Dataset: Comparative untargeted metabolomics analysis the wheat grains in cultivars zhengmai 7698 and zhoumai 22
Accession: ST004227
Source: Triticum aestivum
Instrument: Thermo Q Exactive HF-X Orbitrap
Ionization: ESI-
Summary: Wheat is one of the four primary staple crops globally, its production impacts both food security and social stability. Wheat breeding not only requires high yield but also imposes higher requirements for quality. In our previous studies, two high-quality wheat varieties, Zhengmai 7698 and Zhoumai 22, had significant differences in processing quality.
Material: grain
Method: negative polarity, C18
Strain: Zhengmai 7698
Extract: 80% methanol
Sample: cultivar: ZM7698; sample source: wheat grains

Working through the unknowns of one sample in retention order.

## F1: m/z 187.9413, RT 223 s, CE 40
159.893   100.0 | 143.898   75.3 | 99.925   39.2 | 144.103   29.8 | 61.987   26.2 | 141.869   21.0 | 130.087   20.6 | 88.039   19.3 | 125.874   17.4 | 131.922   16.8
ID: Likely inorganic or metal-containing ion. The spectrum may be mixed.

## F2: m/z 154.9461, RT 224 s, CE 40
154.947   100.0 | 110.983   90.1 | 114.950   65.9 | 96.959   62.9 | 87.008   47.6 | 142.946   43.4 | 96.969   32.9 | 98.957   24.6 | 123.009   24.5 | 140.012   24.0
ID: No confident match or formula. The spectrum may be mixed.

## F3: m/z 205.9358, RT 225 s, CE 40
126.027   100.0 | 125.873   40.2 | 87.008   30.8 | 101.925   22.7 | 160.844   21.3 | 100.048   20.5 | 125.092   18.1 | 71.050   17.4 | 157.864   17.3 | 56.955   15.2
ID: Likely inorganic or metal-containing ion. This scan alone may not settle the call. The spectrum may be mixed.

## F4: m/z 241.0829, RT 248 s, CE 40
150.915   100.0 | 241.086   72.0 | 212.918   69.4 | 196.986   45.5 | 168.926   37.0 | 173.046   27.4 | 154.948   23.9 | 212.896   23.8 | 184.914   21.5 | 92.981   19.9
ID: Likely inorganic or metal-containing ion. The spectrum may be mixed.

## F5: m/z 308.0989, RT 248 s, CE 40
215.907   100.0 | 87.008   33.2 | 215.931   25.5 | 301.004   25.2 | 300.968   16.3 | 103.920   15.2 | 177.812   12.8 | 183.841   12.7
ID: C11H18NO9-; most likely C11H19NO9 as [M-H]-. No structure assigned. Some main peaks are unassigned, so the spectrum may be mixed.

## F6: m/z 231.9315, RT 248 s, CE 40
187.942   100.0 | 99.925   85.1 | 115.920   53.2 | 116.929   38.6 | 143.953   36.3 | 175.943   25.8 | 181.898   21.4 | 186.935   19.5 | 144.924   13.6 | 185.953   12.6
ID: Likely inorganic or metal-containing ion.

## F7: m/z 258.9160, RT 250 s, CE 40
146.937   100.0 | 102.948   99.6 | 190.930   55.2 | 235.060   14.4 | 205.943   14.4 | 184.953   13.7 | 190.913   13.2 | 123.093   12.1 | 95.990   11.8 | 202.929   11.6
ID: Likely inorganic or metal-containing ion.

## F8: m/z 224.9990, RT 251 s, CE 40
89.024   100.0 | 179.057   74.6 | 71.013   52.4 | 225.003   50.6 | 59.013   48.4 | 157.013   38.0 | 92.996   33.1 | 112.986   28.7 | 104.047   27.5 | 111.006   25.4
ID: No confident match or formula. The spectrum may be mixed.
